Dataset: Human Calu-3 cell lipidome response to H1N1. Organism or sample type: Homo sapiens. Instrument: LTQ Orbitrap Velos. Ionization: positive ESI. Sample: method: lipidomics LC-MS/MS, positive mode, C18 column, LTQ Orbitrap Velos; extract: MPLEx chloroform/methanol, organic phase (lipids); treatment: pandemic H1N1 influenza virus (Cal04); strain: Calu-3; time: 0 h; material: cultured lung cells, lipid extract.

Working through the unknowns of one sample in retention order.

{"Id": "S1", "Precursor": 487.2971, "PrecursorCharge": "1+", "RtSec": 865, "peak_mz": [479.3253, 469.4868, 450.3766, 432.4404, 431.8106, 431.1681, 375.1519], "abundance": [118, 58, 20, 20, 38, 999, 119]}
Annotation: Tentative composition C29H44O4P+. This scan alone may not settle the call. Some main peaks are unassigned, so the spectrum may be mixed.

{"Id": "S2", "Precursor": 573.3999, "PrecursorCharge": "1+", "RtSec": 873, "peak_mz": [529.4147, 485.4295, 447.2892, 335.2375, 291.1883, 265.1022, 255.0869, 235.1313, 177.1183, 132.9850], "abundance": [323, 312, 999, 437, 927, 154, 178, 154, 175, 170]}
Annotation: Tentative composition C31H57O9+. This scan alone may not settle the call. Some main peaks are unassigned, so the spectrum may be mixed.

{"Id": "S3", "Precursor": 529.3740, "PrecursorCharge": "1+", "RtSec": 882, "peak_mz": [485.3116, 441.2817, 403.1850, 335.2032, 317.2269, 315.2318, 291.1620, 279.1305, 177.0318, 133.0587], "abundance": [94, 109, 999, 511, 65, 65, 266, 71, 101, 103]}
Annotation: Composition C29H53O8+; not identified further. This scan alone may not settle the call. Some main peaks are unassigned, so the spectrum may be mixed.

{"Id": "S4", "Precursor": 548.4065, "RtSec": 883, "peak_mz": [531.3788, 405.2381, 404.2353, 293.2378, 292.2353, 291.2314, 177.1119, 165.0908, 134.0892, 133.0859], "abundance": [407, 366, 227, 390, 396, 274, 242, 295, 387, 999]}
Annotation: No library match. Tentative formulas, best first: C31H54N3O5+ (score 0.71, explains 68%). If C31H54N3O5+: fragment formulas: 531.3788 C31H51N2O5+, 405.2381 C22H33N2O5+, 291.2314 C19H31O2+, 165.0908 C10H13O2+. Neutral losses: NH3 to 531.3788.

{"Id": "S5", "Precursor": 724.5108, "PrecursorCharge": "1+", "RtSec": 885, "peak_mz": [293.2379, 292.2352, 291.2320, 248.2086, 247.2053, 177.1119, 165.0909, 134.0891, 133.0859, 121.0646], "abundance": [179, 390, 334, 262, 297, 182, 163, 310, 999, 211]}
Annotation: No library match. Formula: undetermined. Small ions: 133.0859 C6H13O3+, 121.0646 C8H9O+. Possible markers: 133.0859 (polyethylene glycol unit).

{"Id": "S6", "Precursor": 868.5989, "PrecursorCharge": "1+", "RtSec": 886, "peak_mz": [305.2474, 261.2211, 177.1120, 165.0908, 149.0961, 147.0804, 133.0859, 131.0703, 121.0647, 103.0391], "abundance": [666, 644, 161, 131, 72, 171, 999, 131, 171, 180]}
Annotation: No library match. Formula: undetermined. Small ions: 149.0961 C10H13O+, 133.0859 C6H13O3+, 131.0703 C6H11O3+, 121.0647 C8H9O+, 103.0391 C4H7O3+. Possible markers: 133.0859 (polyethylene glycol unit).

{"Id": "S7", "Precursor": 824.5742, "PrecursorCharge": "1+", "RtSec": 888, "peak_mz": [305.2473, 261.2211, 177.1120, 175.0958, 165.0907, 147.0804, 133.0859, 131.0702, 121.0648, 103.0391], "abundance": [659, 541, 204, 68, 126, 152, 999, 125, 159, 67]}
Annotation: Tentative composition C42H82NO14+.
Assigned peaks: 305.2473: C20H33O2+; 261.2211: C18H29O+; 177.1120: C8H17O4+; 175.0958: C8H15O4+; 165.0907: C10H13O2+; 147.0804: C10H11O+; 133.0859: C6H13O3+; 131.0702: C6H11O3+; 121.0648: C8H9O+; 103.0391: C4H7O3+
Chance of each structure for C42H78O14 [M+NH4]+: CCCCCCCCCCc1ccc(OCCOCCOCCOCCOCCOCCOCCOCCOCCOCCOCCOCCOCCO)cc1 (in silico), p=0.19; something else, p=0.81

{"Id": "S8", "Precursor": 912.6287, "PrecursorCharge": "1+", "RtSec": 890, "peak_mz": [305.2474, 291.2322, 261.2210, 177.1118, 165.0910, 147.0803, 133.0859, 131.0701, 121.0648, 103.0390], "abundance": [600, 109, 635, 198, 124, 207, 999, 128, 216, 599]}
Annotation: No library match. Formula: undetermined. Small ions: 133.0859 C6H13O3+, 131.0701 C6H11O3+, 121.0648 C8H9O+, 103.0390 C4H7O3+. Possible markers: 133.0859 (polyethylene glycol unit).

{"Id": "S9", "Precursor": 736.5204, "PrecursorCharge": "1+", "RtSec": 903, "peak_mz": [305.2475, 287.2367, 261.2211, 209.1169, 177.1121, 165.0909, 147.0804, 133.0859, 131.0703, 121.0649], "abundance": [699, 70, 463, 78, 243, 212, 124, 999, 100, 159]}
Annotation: C38H74NO12+; most likely C38H70O12 as [M+NH4]+. No structure assigned.
Assigned peaks: 305.2475: C20H33O2+; 287.2367: C20H31O+; 261.2211: C18H29O+; 209.1169: C12H17O3+; 177.1121: C8H17O4+; 165.0909: C10H13O2+; 147.0804: C10H11O+; 133.0859: C6H13O3+; 131.0703: C6H11O3+; 121.0649: C8H9O+
Chance of each structure for C38H70O12 [M+NH4]+: CCCCCCCCCCc1ccc(OCCOCCOCCOCCOCCOCCOCCOCCOCCOCCOCCO)cc1 (in silico), p=0.21; something else, p=0.79

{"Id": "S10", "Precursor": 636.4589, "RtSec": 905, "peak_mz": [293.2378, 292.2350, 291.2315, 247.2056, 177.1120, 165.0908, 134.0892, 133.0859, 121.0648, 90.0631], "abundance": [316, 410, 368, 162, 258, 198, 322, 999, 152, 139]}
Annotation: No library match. Formula: undetermined. Small ions: 133.0859 C6H13O3+, 121.0648 C8H9O+. Possible markers: 133.0859 (polyethylene glycol unit).

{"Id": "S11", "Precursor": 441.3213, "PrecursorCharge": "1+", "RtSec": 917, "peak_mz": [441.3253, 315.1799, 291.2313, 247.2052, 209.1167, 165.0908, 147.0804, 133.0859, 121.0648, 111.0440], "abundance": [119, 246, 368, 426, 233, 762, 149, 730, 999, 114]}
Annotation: [M+H]+ of C25H44O6; a weak lead is CCCCCCCCCc1ccc(OCCOCCOCCOCCOCCO)cc1 or something close to it. Class: Phenol ethers.
Assigned peaks: 441.3253: precursor; 315.1799: C16H27O6+; 291.2313: C19H31O2+; 247.2052: C17H27O+; 209.1167: C12H17O3+; 165.0908: C10H13O2+; 147.0804: C10H11O+; 121.0648: C8H9O+; 111.0440: C6H7O2+
Chance of each structure for C25H44O6 [M+H]+: CCCCCCCCCc1ccc(OCCOCCOCCOCCOCCO)cc1, p=0.11; CCCCCCC(C)(C)c1ccc(OCCOCCOCCOCCOCCO)cc1, p=0.09; CCC(C)CCC(CC)c1ccc(OCCOCCOCCOCCOCCO)cc1, p=0.04; something else, p=0.76

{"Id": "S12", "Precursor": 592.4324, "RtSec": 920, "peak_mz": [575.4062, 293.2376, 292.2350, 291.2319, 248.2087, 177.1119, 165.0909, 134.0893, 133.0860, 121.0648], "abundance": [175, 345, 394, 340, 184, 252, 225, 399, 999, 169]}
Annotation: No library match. Formula: undetermined. Neutral losses: NH3 to 575.4062. Small ions: 133.0860 C6H13O3+, 121.0648 C8H9O+. Possible markers: 133.0860 (polyethylene glycol unit).

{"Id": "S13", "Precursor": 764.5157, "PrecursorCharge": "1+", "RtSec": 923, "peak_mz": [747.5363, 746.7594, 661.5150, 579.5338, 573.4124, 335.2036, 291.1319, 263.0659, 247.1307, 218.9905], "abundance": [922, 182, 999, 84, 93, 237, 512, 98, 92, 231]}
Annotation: Tentative composition C39H74NO13+. This scan alone may not settle the call.

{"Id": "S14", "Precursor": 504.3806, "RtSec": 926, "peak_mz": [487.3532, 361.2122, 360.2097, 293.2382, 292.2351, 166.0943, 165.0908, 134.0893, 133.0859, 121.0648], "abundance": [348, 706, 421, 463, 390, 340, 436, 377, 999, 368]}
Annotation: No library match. Formula: undetermined. Neutral losses: NH3 to 487.3532. Small ions: 133.0859 C6H13O3+, 121.0648 C8H9O+. Possible markers: 133.0859 (polyethylene glycol unit).

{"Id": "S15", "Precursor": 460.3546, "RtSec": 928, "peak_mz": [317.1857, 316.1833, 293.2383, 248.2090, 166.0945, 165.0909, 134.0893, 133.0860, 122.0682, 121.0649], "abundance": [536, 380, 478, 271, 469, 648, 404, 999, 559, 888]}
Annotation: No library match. Formula: undetermined. Small ions: 133.0860 C6H13O3+, 121.0649 C8H9O+. Possible markers: 133.0860 (polyethylene glycol unit).
